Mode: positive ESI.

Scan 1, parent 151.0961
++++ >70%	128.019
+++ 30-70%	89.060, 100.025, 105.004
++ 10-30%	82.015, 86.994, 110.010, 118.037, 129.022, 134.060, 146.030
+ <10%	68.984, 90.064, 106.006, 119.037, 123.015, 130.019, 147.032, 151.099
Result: The ion is C6H15O4+. Much of the strong signal is not assigned to this ion. Retention time: 7.9 min.

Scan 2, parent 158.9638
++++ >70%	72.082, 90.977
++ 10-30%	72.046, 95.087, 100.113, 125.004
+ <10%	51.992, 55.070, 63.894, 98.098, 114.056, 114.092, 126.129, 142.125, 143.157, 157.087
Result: No annotation. Retention time: 7.9 min.

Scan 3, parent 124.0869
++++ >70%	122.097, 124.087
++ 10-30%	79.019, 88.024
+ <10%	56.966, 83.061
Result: Fragments with one fitting formula: 83.061 C4H7N2+. Retention time: 7.9 min.

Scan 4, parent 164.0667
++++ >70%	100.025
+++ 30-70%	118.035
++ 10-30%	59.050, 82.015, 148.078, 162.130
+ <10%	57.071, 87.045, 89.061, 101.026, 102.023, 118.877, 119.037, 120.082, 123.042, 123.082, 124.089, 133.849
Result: Likely magnesium adduct ion: MgC6H10N3O+. A better scan would help confirm this. Retention time: 8.0 min.

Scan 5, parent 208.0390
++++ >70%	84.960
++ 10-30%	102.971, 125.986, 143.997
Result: Likely calcium adduct ion: CaC7H10N3O2+. Retention time: 8.0 min.

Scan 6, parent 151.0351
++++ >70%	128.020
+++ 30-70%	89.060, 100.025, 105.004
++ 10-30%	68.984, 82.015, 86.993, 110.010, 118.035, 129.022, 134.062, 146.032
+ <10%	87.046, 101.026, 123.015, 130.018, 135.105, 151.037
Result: Likely magnesium adduct ion: MgC5H7N2O2+. Retention time: 8.0 min.

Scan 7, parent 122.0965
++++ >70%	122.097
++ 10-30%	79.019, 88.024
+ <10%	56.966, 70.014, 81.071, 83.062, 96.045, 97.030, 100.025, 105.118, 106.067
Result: Tentative composition C8H12N+. A better scan would help confirm this. Retention time: 8.0 min.

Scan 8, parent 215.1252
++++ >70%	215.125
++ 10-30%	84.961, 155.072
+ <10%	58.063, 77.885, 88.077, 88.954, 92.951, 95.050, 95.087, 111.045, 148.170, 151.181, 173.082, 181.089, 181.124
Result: Not annotated. Retention time: 8.0 min.

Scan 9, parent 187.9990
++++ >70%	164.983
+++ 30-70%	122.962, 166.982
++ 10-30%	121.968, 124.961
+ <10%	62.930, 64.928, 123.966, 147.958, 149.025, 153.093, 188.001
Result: Likely inorganic or metal-containing ion. Retention time: 8.0 min.

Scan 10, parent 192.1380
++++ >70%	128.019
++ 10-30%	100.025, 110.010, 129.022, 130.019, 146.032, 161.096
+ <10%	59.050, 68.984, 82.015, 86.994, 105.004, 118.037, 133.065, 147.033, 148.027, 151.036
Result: Tentative composition C12H18NO+. A better scan would help confirm this. Much of the strong signal is not assigned to this ion. Retention time: 8.0 min.

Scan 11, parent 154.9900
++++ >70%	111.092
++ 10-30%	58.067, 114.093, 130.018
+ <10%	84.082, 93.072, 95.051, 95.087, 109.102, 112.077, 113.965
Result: Not annotated. Retention time: 8.0 min.

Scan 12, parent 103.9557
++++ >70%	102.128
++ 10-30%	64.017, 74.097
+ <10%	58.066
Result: Not annotated. Retention time: 8.0 min.

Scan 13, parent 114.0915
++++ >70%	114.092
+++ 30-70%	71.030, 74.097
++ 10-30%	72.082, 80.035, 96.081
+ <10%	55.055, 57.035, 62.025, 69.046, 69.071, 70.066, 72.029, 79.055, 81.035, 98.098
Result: Fragments: 96.081 C6H10N+, 72.082 C4H10N+, 70.066 C4H8N+. Ion C6H12NO+, likely [M+H]+ of C6H11NO; structure open. Retention time: 8.0 min.
Candidates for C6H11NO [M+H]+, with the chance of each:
Caprolactam, OC1=NCCCCC1 (39%)
azepan-4-one, O=C1CCCNCC1 (3%)
2-Acetylpyrrolidine, CC(=O)C1CCCN1 (3%)
other (55%)

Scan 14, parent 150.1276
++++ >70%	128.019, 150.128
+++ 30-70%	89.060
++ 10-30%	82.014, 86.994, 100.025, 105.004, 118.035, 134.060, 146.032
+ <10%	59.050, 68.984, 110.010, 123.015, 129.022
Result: Not annotated. Retention time: 8.0 min.

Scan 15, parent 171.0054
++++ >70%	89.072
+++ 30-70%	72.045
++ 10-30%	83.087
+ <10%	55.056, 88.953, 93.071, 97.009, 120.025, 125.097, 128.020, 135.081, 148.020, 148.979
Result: Not annotated. Retention time: 8.0 min.

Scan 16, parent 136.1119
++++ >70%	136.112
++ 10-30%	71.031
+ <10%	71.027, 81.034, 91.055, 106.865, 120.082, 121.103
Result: Assigned ions: 120.082 C8H10N+, 91.055 C7H7+. The ion is C9H14N+. Retention time: 8.0 min.

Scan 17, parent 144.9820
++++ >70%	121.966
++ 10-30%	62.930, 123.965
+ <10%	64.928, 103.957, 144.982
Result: Likely inorganic or metal-containing ion. Retention time: 8.0 min.

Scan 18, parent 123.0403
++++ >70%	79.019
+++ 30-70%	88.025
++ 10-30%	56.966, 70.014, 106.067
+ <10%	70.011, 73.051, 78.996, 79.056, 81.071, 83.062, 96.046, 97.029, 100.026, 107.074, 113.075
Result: No annotation. Retention time: 8.1 min.

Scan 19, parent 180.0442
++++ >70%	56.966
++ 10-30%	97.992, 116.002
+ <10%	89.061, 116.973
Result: Likely calcium adduct ion: CaC6H10N3O+. Retention time: 8.1 min.

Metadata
Study organism: Law enforcement seizures, Powder
Study design: Forty-two seized new psychoactive substance powders were dissolved in methanol and analysed by LC-HRMS to test spectrum-based screening against a crowd-sourced consensus fragment library. Each sample is a different compound, so there are no experimental groups to compare.
Preparation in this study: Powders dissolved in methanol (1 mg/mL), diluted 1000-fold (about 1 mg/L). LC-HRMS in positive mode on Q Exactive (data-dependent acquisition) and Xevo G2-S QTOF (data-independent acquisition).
Extract: methanol
Material: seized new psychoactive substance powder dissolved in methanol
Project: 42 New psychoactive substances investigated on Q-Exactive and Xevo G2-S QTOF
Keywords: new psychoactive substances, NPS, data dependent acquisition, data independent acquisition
